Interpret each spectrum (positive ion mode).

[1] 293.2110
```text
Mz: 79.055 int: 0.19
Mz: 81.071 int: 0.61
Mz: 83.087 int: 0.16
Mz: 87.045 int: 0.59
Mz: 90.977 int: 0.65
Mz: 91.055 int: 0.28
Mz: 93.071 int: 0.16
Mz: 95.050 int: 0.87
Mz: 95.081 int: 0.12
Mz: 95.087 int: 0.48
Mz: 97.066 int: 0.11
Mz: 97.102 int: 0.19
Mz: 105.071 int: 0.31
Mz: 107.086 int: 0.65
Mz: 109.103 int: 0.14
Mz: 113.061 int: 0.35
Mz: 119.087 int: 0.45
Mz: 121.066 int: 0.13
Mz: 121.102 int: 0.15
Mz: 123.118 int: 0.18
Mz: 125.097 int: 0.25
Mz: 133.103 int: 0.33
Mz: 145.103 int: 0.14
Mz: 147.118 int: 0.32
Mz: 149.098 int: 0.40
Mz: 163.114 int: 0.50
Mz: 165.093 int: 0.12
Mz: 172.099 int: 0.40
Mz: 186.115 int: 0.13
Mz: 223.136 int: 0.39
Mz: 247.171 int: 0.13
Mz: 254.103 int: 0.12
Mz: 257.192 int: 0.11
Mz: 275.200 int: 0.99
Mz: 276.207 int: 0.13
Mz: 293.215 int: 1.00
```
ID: Precursor loses H2O to 275.200, C2H6O to 247.171. Fragments with one fitting formula: 125.097 C8H13O+, 123.118 C9H15+, 121.102 C9H13+, 107.086 C8H11+, 97.102 C7H13+, 95.050 C6H7O+, 87.045 C4H7O2+, 81.071 C6H9+, 79.055 C6H7+. Elutes at 4.7 min.

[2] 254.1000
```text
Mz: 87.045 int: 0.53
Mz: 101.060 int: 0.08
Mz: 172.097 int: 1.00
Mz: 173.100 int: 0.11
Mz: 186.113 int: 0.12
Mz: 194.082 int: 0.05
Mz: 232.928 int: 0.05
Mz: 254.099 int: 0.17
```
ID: [M+Na]+ of C10H17NO5; best candidate, uncertain: 2-[acetyl(2-acetyloxyethyl)amino]ethyl acetate, CC(=O)OCCN(CCOC(C)=O)C(C)=O. Likely class: Carboxylic acids and derivatives. Elutes at 4.6 min.
Fragment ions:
- 87.045: C4H7O2+
- 101.060: C5H9O2+
- 172.097: C8H14NO3+ loss of C2H3NaO2
- 186.113: C9H16NO3+ loss of CHNaO2
- 194.082: C10H12NO3+ loss of H5NaO2
- 254.099: C10H17NNaO5+ (precursor)
Structure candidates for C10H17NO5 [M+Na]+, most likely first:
- 2-[acetyl(2-acetyloxyethyl)amino]ethyl acetate, CC(=O)OCCN(CCOC(C)=O)C(C)=O: 0.63
- something else: 0.37

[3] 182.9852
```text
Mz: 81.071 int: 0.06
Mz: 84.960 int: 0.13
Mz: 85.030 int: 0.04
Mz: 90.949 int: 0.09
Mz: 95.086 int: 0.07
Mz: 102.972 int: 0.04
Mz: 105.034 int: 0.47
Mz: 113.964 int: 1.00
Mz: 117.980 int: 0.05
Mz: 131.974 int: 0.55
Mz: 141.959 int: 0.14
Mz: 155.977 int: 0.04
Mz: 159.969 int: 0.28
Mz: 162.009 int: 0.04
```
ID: Reads as inorganic or metal-containing ion. Elutes at 4.7 min.

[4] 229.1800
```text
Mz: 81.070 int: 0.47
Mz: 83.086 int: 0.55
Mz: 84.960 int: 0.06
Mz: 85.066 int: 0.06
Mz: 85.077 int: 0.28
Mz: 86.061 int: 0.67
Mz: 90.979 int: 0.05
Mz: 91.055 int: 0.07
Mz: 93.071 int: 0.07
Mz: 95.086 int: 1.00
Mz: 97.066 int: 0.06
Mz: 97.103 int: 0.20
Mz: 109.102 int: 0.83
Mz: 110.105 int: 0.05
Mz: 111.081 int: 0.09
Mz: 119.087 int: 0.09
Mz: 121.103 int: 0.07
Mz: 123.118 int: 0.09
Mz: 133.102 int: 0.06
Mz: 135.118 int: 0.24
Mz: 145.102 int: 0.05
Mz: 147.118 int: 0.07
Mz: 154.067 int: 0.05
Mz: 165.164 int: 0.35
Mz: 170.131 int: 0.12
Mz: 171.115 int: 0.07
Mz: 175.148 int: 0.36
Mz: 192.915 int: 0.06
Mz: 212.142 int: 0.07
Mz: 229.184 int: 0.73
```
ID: Precursor loses 3 H2O to 175.148, CH2O2 + H2O to 165.164. Fragments with one fitting formula: 165.164 C12H21+, 123.118 C9H15+, 111.081 C7H11O+, 109.102 C8H13+, 95.086 C7H11+, 83.086 C6H11+, 81.070 C6H9+. Elutes at 4.5 min.

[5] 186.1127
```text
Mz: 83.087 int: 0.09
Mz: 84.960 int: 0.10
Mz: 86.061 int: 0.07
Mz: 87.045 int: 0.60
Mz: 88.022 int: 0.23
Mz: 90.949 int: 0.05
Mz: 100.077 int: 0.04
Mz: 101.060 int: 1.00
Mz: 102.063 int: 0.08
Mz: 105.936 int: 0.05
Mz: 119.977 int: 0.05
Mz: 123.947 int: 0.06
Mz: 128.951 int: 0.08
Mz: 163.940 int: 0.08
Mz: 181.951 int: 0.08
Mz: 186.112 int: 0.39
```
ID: Ion formula probably C9H16NO3+. Elutes at 4.6 min.
Fragment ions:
- 87.045: C4H7O2+ loss of C5H9NO
- 101.060: C5H9O2+ loss of C4H7NO
- 186.112: C9H16NO3+ (precursor)

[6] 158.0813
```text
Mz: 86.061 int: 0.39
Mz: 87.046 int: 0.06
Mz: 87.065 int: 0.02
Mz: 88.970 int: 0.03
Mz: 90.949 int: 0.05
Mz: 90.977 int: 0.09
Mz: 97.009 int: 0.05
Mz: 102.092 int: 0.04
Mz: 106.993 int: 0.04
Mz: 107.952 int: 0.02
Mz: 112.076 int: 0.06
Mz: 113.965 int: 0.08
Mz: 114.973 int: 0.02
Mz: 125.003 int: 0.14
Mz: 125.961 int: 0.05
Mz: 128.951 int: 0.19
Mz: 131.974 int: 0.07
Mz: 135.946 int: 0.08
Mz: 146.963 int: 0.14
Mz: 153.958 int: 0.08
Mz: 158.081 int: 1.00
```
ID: Reads as inorganic or metal-containing ion. This scan alone may not settle the call. Elutes at 4.6 min.

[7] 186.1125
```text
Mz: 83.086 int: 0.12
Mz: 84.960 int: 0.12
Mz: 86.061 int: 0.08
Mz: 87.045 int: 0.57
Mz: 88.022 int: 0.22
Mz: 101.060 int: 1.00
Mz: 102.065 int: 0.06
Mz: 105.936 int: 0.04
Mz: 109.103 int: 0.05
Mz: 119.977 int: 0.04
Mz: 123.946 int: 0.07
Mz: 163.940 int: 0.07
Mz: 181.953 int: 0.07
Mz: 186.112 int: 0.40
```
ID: Ion formula probably C9H16NO3+. Elutes at 4.7 min.
Fragment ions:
- 83.086: C6H11+
- 86.061: C4H8NO+
- 87.045: C4H7O2+ loss of C5H9NO
- 101.060: C5H9O2+ loss of C4H7NO
- 186.112: C9H16NO3+ (precursor)

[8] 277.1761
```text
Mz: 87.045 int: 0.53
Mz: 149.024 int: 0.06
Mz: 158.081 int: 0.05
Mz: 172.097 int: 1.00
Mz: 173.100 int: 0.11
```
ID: Ion formula probably C12H25N2O5+. Elutes at 4.5 min.
Fragment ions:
- 87.045: C4H7O2+
- 149.024: C8H5O3+
- 158.081: C7H12NO3+
- 172.097: C8H14NO3+

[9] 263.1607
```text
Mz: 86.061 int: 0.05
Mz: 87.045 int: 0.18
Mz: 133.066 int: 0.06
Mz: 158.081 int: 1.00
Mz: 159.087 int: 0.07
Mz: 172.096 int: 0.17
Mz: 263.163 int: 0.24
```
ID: Ion formula probably C11H23N2O5+. This scan alone may not settle the call. Elutes at 4.6 min.
Fragment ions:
- 86.061: C4H8NO+
- 87.045: C4H7O2+
- 158.081: C7H12NO3+
- 172.096: C8H14NO3+ loss of C3H9NO2
- 263.163: C11H23N2O5+ (precursor)

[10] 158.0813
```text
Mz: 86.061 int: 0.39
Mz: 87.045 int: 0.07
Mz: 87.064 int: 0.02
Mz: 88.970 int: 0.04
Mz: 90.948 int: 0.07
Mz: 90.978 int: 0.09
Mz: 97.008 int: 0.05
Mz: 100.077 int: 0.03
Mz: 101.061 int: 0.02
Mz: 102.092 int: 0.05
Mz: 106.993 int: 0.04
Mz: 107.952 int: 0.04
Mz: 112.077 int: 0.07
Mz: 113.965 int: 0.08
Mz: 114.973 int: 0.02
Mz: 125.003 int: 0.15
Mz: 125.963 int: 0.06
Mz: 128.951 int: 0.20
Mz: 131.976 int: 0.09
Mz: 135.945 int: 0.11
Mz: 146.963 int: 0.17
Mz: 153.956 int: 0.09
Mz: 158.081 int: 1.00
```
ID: The ion is C7H12NO3+. This ion alone may not settle the call. Elutes at 4.5 min.

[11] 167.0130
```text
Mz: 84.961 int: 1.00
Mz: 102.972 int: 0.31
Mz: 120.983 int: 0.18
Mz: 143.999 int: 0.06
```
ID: Reads as inorganic or metal-containing ion. Elutes at 4.7 min.

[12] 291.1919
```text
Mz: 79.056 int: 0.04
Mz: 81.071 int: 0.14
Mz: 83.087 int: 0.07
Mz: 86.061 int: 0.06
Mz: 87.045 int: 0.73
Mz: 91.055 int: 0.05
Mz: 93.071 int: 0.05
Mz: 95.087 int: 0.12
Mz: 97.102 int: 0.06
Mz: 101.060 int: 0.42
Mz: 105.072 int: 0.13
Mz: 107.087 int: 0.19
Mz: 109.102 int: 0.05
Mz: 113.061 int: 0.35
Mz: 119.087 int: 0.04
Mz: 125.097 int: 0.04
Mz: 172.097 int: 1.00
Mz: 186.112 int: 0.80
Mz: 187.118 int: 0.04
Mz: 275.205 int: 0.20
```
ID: Fragments with one fitting formula: 101.060 C5H9O2+, 87.045 C4H7O2+. Candidate ion formulas, none certain: C13H27N2O5+ (44% of fragment height). Elutes at 4.6 min.

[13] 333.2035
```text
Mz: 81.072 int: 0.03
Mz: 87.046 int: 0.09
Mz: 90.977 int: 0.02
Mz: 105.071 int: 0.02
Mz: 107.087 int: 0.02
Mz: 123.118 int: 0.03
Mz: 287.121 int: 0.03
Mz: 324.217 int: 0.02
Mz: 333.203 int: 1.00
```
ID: The ion is C18H30NaO4+. This ion alone may not settle the call. Elutes at 4.7 min.

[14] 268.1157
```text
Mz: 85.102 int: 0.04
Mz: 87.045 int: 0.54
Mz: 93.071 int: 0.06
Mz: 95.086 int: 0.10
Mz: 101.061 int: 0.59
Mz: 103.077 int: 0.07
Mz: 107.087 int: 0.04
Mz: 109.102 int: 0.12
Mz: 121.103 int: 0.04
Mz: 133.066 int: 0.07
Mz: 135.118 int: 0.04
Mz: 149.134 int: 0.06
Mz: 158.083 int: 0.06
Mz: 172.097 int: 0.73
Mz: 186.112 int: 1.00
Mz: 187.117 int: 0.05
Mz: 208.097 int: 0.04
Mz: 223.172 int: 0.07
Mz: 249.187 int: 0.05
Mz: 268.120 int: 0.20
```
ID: Ion formula probably C11H19NNaO5+. This ion alone may not settle the call. Elutes at 4.6 min.
Fragment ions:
- 85.102: C6H13+
- 87.045: C4H7O2+
- 95.086: C7H11+
- 103.077: C5H11O2+
- 107.087: C8H11+
- 109.102: C8H13+
- 133.066: C9H9O+
- 135.118: C10H15+
- 158.083: C7H12NO3+
- 172.097: C8H14NO3+ loss of C3H5NaO2
- 186.112: C9H16NO3+ loss of C2H3NaO2
- 208.097: C11H14NO3+ loss of H5NaO2

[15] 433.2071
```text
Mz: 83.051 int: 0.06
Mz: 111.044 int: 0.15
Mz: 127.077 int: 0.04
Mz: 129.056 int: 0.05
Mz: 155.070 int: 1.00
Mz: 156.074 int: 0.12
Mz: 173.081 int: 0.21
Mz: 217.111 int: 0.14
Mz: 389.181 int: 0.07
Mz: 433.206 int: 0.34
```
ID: Ion formula probably C20H33O10+. This ion alone may not settle the call. Elutes at 4.6 min.
Fragment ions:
- 111.044: C6H7O2+
- 155.070: C8H11O3+
- 173.081: C8H13O4+
- 389.181: C18H29O9+ loss of C2H4O
- 433.206: C20H33O10+ (precursor)

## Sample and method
Source: Zea mays
Acquired on: Q-Exactive
Method: Q-Exactive LC-MS/MS
Health: healthy
Project: 3D-Maize I
Repository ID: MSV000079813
